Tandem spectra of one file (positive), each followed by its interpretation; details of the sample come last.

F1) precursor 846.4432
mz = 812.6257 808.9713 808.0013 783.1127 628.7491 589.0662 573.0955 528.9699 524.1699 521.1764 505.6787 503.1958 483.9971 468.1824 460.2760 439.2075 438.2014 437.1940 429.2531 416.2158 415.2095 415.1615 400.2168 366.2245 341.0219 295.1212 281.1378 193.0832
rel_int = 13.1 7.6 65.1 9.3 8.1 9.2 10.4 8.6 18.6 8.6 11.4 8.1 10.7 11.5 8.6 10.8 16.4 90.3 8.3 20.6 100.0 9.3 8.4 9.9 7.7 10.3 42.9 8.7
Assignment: Best ion formula, uncertain: C48H64NO12+. This ion alone may not settle the call. Confidence 0.76. Retention time: 5.8 min.
Annotated peaks: 468.1824 C29H26NO5+; 460.2760 C19H42NO11+; 438.2014 C26H30O6+•; 437.1940 C26H29O6+; 415.2095 C24H31O6+; 400.2168 C16H34NO10+; 295.1212 C18H17NO3+•; 281.1378 C15H21O5+

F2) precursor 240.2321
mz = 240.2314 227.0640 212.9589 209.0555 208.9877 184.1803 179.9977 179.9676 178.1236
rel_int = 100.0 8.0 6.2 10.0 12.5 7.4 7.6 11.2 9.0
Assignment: Best ion formula, uncertain: C15H30NO+. A better scan would help confirm this. Retention time: 5.4 min.

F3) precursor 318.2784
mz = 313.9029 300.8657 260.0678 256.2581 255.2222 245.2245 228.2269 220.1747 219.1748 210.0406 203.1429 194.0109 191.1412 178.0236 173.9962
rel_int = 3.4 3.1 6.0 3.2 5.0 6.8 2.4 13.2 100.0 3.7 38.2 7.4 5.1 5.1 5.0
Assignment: The ion is C21H36NO+. A better scan would help confirm this. Confidence 0.96. Retention time: 5.4 min.
Annotated peaks: 219.1748 C15H23O+ (loss of C6H13N); 203.1429 C14H19O+ (loss of C7H17N)

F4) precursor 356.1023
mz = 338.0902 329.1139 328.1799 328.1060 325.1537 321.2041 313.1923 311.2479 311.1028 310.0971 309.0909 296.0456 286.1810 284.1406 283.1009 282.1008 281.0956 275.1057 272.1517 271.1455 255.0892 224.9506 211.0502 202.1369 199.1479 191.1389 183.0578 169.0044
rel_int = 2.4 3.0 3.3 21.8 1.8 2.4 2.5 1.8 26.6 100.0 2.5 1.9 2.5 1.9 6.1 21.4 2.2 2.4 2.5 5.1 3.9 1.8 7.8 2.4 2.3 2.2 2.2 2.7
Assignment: [M+H]+ of C21H13N3O3; best candidate, uncertain: Pityriacitrin B, O=C(O)c1cc2c([nH]c3ccccc32)c(C(=O)c2c[nH]c3ccccc23)n1. A better scan would help confirm this. Confidence 0.69. Retention time: 5.8 min.
Ranked candidates for C21H13N3O3 [M+H]+: Pityriacitrin B, O=C(O)c1cc2c([nH]c3ccccc32)c(C(=O)c2c[nH]c3ccccc23)n1 (69%); other (31%)
Annotated peaks: 310.0971 C20H12N3O+ (loss of CH2O2); 211.0502 C12H7N2O2+ (loss of C9H7NO)

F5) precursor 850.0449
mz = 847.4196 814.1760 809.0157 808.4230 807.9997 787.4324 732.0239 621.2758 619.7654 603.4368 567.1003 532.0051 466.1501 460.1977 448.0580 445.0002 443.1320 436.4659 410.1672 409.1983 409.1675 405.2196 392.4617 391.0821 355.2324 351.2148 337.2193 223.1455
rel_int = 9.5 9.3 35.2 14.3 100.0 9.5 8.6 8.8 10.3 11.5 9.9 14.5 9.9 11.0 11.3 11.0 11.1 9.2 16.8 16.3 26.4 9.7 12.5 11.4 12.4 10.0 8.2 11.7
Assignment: Best ion formula, uncertain: C36H25KN7O10S3+. Confidence 0.53. Retention time: 5.7 min.
Annotated peaks: 809.0157 C34H22KN6O10S3+ (loss of C2H3N); 807.9997 C33H19KN7O10S3+ (loss of C3H6)

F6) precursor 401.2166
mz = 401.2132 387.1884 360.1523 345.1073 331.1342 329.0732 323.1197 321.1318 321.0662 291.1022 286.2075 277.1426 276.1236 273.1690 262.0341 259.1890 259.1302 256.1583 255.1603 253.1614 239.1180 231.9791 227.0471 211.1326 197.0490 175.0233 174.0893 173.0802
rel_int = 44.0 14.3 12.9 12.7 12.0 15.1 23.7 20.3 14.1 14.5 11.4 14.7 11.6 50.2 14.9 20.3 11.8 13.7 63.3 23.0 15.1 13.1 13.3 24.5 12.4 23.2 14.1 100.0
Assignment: Best ion formula, uncertain: C20H33O8+. Retention time: 5.9 min.

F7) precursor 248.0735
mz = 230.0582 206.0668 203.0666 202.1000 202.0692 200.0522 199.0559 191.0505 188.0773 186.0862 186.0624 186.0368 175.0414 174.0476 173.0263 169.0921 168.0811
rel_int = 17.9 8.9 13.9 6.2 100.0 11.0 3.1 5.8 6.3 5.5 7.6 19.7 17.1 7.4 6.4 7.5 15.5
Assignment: C13H14NO2S+; most likely C13H13NO2S as [M+H]+. No structure assigned. Confidence 0.78. Retention time: 5.1 min.
Ranked candidates for C13H13NO2S [M+H]+: 2-(4-methylquinolin-2-yl)sulfanylpropanoic acid, Cc1cc(SC(C)C(=O)O)nc2ccccc12 (7%); 4-(1,3-benzothiazol-2-yl)-4-hydroxycyclohexan-1-one, O=C1CCC(O)(c2nc3ccccc3s2)CC1 (4%); other (89%)
Annotated peaks: 202.0692 C12H12NS+ (loss of CH2O2); 200.0522 C12H10NS+ (loss of CH4O2); 186.0368 C11H8NS+ (loss of C2H6O2); 168.0811 C12H10N+ (loss of CH4O2S)

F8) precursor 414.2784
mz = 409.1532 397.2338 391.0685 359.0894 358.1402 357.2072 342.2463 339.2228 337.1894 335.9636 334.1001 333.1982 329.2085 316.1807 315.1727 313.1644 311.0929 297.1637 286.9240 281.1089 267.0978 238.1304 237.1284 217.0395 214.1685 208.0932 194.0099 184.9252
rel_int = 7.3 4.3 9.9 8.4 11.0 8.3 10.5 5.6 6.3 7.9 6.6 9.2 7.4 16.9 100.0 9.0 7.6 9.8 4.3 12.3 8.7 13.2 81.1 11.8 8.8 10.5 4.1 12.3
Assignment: Best ion formula, uncertain: C29H36NO+. Retention time: 5.7 min.

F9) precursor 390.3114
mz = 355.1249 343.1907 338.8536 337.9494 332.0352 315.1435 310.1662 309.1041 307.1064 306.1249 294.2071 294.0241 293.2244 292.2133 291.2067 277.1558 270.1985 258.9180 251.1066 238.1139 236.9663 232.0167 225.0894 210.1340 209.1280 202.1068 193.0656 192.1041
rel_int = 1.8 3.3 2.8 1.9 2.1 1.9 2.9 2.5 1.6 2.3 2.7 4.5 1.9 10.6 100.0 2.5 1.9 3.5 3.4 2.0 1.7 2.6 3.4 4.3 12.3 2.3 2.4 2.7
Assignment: Formula candidates: C23H40N3O2+ (score 0.17, explains 37%). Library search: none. Retention time: 5.7 min.

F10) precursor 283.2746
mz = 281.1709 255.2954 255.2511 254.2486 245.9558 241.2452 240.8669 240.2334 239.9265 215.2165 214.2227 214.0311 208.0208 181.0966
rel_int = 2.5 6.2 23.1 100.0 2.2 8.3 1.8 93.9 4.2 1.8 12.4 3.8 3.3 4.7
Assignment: Best ion formula, uncertain: C17H35N2O+. A better scan would help confirm this. Retention time: 5.4 min.

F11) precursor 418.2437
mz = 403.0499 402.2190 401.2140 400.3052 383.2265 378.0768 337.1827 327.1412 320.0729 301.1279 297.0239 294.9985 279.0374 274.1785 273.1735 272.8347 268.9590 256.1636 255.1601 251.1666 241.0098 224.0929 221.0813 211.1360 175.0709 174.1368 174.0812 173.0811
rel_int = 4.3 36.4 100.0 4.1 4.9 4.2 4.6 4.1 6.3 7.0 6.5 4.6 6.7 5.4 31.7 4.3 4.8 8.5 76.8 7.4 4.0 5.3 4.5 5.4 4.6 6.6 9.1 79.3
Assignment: Best ion formula, uncertain: C20H36NO8+. A better scan would help confirm this. Retention time: 5.9 min.

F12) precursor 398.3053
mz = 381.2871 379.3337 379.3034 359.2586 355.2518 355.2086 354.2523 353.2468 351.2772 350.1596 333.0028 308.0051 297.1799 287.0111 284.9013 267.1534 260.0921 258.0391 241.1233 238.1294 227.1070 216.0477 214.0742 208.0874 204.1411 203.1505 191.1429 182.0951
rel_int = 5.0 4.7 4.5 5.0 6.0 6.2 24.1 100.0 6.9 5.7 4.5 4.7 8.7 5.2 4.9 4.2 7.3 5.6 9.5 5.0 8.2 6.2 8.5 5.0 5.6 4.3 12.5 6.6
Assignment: Best ion formula, uncertain: C26H40NO2+. Confidence 0.82. Retention time: 5.8 min.
Annotated peaks: 353.2468 C24H33O2+ (loss of C2H7N); 227.1070 C15H15O2+ (loss of C11H25N); 191.1429 C13H19O+

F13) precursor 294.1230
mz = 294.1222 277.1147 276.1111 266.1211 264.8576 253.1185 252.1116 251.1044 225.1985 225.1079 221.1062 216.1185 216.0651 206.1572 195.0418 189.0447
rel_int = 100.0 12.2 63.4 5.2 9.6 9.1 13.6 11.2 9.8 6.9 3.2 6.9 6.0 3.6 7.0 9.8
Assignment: Best ion formula, uncertain: C17H16N3O2+. Retention time: 5.2 min.

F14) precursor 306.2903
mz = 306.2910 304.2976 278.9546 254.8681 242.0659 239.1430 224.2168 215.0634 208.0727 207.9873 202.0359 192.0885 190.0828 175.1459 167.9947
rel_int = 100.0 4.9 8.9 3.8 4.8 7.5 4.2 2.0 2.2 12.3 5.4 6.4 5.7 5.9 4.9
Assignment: The ion is C19H36N3+. A better scan would help confirm this. Retention time: 5.9 min.

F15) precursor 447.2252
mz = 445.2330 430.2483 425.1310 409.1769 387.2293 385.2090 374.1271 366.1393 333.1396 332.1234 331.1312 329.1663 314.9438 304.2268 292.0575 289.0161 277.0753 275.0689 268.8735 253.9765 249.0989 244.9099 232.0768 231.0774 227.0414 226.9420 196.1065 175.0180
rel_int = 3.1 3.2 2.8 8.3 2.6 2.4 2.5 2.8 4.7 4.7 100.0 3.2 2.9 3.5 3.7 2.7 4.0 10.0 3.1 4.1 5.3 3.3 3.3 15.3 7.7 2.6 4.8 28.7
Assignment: Formula: undetermined. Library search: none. Retention time: 5.7 min.

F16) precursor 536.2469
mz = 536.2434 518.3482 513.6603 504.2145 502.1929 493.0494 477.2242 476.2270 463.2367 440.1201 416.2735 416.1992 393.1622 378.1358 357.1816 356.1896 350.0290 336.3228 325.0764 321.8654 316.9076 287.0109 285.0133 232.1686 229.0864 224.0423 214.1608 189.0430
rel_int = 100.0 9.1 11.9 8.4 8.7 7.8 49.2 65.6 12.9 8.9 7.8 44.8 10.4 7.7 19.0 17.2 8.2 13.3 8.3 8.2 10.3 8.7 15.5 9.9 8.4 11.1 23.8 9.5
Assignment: Best ion formula, uncertain: C25H39NNaO10+. A better scan would help confirm this. Retention time: 5.7 min.

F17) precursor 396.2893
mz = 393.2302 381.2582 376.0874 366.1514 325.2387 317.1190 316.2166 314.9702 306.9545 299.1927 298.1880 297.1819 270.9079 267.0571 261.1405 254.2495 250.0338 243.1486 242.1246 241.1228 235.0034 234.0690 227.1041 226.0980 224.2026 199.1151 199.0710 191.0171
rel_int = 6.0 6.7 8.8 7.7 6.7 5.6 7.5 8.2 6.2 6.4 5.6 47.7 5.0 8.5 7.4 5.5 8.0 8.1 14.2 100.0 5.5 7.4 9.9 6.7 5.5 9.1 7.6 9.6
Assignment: Best ion formula, uncertain: C26H38NO2+. Confidence 0.81. Retention time: 5.5 min.
Annotated peaks: 241.1228 C16H17O2+ (loss of C10H21N)

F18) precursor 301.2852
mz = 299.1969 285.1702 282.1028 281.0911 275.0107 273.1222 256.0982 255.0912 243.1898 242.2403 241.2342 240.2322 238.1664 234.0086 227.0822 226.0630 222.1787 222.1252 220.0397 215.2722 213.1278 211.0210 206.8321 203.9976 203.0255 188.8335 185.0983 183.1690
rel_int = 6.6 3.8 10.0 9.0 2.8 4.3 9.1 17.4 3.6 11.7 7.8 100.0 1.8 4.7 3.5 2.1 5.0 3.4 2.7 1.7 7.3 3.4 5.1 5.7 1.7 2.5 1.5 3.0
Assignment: Best ion formula, uncertain: C17H37N2O2+. Confidence 0.59. Retention time: 5.5 min.
Ranked candidates for C17H36N2O2 [M+H]+: lauramidopropyl dimethylamine oxide, CCCCCCCCCCCC(=O)NCCC[N+](C)(C)[O-] (38%); other (62%)
Annotated peaks: 240.2322 C15H30NO+ (loss of C2H7NO)

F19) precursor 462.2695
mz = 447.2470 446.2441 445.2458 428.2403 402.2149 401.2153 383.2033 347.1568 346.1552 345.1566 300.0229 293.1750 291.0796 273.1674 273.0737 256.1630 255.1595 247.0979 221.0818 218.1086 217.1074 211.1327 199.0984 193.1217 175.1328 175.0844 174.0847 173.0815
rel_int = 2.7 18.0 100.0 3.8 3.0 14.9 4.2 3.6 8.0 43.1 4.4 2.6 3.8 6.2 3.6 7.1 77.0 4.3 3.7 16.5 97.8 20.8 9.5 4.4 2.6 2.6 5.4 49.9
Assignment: C22H40NO9+; most likely C22H36O9 as [M+NH4]+. No structure assigned. Likely class: Carboxylic acids and derivatives. Confidence 0.94. Retention time: 5.8 min.
Annotated peaks: 401.2153 C20H33O8+ (loss of C2H7NO); 255.1595 C14H23O4+; 217.1074 C10H17O5+; 211.1327 C12H19O3+; 193.1217 C12H17O2+; 173.0815 C8H13O4+

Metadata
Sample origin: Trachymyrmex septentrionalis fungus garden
Instrument: maXis
Study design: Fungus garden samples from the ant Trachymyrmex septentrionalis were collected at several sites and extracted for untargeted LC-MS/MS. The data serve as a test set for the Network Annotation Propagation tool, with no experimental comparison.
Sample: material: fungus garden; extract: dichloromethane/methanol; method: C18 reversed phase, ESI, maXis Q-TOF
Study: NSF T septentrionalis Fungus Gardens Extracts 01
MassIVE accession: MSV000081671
